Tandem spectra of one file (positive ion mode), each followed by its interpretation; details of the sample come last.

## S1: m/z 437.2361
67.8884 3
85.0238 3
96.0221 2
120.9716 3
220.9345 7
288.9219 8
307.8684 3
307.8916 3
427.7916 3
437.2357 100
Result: Composition C18H38NaO10+; not identified further. This ion alone may not settle the call. CE 20.

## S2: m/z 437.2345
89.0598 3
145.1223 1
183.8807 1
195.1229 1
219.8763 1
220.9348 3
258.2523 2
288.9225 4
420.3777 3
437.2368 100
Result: Best ion formula, uncertain: C18H38NaO10+. This ion alone may not settle the call. CE 20.

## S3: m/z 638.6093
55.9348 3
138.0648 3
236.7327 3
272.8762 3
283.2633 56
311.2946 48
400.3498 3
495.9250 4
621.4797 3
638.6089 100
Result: Best ion formula, uncertain: C40H80NO4+. Confidence 0.60. CE 20.
Peaks:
- 638.6089 precursor
- 311.2946 C20H39O2+
- 283.2633 C18H35O2+

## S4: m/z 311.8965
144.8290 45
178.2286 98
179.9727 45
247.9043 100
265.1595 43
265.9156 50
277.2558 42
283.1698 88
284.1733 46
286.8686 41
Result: Reads as inorganic or metal-containing ion. A better scan would help confirm this. Confidence 0.78. CE 20.

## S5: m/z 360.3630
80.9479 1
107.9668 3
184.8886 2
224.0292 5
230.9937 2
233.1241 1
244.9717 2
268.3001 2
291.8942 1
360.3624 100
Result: Best ion formula, uncertain: C25H46N+. CE 20.

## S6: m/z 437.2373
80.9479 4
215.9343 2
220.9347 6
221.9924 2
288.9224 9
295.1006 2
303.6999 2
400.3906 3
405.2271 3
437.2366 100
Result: Composition C18H38NaO10+; not identified further. This ion alone may not settle the call. CE 20.

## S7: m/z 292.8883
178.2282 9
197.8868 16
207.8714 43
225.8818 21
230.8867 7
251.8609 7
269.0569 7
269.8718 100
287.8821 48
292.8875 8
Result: Reads as inorganic or metal-containing ion. Confidence 0.80. CE 20.

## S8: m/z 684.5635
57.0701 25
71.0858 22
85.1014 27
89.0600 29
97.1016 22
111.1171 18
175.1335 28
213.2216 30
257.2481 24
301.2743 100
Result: C36H78NO10+; most likely C36H74O10 as [M+NH4]+. No structure assigned. Likely class: Organooxygen compounds. Confidence 0.93. CE 20.
Peaks:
- 301.2743 C18H37O3+
- 257.2481 C16H33O2+
- 213.2216 C14H29O+
- 175.1335 C9H19O3+
- 111.1171 C8H15+
- 97.1016 C7H13+
- 85.1014 C6H13+
- 71.0858 C5H11+
- 57.0701 C4H9+
Structure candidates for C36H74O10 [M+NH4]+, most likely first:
- CCCCCCCCCCCCOCCOCCOCCOC(C)COC(C)COC(C)COC(C)COC(C)COC(C)CO 0.10
- CCCCCCCCCCCCOCCOCCOCCOCC(C)OCC(C)OCC(C)OCC(C)OCC(C)OCC(C)O (in silico) 0.03
- something else 0.87

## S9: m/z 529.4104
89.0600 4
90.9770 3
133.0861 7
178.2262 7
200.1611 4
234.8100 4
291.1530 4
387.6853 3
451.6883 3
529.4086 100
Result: Fragments with one fitting formula: 133.0861 C6H13O3+, 89.0600 C4H9O2+. Possible markers: 133.0861 (polyethylene glycol unit), 89.0600 (polyethylene glycol unit). CE 20.

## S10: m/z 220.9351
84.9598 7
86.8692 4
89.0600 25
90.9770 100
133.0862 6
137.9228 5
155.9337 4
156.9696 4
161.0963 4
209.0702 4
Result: Reads as inorganic or metal-containing ion. A better scan would help confirm this. Confidence 0.78. CE 20.

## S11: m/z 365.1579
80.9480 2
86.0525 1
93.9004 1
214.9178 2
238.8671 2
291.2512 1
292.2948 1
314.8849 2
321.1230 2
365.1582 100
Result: Composition C14H30KO8+; not identified further. This ion alone may not settle the call. CE 20.

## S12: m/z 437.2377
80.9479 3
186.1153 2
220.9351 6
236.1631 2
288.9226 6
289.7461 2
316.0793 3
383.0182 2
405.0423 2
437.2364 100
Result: Composition C18H38NaO10+; not identified further. This ion alone may not settle the call. CE 20.

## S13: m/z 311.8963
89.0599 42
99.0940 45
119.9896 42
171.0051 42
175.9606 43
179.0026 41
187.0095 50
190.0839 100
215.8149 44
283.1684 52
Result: Reads as inorganic or metal-containing ion. A better scan would help confirm this. Confidence 0.78. CE 20.

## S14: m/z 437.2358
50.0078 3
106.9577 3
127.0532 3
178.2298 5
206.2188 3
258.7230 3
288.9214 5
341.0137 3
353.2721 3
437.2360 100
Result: Composition C18H38NaO10+; not identified further. This ion alone may not settle the call. CE 20.

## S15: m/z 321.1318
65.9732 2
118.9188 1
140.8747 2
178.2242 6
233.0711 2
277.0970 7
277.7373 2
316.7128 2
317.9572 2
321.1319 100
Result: Best ion formula, uncertain: C12H26KO7+. This ion alone may not settle the call. CE 20.

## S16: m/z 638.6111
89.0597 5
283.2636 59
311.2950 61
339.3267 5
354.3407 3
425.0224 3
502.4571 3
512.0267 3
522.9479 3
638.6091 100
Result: Best ion formula, uncertain: C40H80NO4+. A better scan would help confirm this. Confidence 0.66. CE 20.
Peaks:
- 638.6091 precursor
- 339.3267 C22H43O2+
- 311.2950 C20H39O2+
- 283.2636 C18H35O2+

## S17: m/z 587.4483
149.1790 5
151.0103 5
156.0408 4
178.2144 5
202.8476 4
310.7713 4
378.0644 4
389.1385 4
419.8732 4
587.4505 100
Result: Best ion formula, uncertain: C31H64NaO8+. This ion alone may not settle the call. CE 20.

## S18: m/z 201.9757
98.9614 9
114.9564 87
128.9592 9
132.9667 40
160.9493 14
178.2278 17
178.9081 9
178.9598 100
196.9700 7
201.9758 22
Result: Reads as inorganic or metal-containing ion. Confidence 0.80. CE 20.

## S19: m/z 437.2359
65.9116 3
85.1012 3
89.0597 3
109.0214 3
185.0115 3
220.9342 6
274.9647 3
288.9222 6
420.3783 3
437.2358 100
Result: Composition C18H38NaO10+; not identified further. This ion alone may not settle the call. CE 20.

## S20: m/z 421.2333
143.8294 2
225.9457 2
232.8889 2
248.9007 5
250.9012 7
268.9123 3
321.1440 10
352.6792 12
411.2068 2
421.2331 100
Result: Best ion formula, uncertain: C18H39NaO7P+. CE 20.

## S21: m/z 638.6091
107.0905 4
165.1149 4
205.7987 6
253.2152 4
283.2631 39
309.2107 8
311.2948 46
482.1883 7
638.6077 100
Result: Best ion formula, uncertain: C40H80NO4+. Confidence 0.65. CE 20.
Peaks:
- 638.6077 precursor
- 311.2948 C20H39O2+
- 283.2631 C18H35O2+

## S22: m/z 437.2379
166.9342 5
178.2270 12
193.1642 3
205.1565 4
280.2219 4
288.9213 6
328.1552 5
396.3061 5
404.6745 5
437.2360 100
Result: Best ion formula, uncertain: C18H38NaO10+. This ion alone may not settle the call. CE 20.

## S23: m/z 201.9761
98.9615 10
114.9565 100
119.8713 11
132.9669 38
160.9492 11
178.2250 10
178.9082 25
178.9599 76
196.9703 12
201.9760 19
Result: Reads as inorganic or metal-containing ion. Confidence 0.80. CE 20.

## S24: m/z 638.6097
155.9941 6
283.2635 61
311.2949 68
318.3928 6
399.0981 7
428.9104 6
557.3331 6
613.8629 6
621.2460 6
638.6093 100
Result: Best ion formula, uncertain: C40H80NO4+. A better scan would help confirm this. Confidence 0.84. CE 20.
Peaks:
- 638.6093 precursor
- 311.2949 C20H39O2+
- 283.2635 C18H35O2+

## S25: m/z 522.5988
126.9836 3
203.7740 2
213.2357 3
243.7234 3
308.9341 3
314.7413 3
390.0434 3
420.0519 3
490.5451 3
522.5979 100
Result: Reads as inorganic or metal-containing ion. Confidence 0.65. CE 20.

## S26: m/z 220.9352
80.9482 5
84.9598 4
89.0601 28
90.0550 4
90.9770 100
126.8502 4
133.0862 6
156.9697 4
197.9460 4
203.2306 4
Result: Reads as inorganic or metal-containing ion. A better scan would help confirm this. Confidence 0.78. CE 20.

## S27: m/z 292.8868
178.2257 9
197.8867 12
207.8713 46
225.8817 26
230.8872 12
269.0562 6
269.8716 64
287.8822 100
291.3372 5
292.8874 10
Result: Reads as inorganic or metal-containing ion. Confidence 0.80. CE 20.

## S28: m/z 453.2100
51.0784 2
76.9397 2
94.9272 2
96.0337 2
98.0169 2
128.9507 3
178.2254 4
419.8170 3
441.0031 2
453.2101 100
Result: Composition C18H38KO10+; not identified further. This ion alone may not settle the call. CE 20.

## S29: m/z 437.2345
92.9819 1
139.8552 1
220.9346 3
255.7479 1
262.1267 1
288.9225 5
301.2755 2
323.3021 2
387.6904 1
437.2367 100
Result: Best ion formula, uncertain: C18H38NaO10+. This ion alone may not settle the call. CE 20.

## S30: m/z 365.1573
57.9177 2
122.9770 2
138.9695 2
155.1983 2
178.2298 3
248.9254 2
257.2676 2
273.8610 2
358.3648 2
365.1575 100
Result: Composition C14H30KO8+; not identified further. This ion alone may not settle the call. CE 20.

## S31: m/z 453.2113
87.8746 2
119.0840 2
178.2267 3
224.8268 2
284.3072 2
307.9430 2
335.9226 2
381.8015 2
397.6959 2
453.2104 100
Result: Best ion formula, uncertain: C18H38KO10+. This ion alone may not settle the call. CE 20.

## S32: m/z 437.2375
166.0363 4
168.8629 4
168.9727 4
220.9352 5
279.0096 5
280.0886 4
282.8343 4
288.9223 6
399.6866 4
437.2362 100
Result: Best ion formula, uncertain: C18H38NaO10+. This ion alone may not settle the call. CE 20.

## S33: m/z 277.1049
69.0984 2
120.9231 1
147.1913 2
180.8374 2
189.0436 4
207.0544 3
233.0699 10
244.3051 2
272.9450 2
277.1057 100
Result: Reads as inorganic or metal-containing ion. A better scan would help confirm this. Confidence 0.78. CE 20.

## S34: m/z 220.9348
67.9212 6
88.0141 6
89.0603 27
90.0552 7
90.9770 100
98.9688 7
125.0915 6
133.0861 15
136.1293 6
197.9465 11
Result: Reads as inorganic or metal-containing ion. A better scan would help confirm this. Confidence 0.78. CE 25.

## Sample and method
Source given for the study: Homo sapiens
Project: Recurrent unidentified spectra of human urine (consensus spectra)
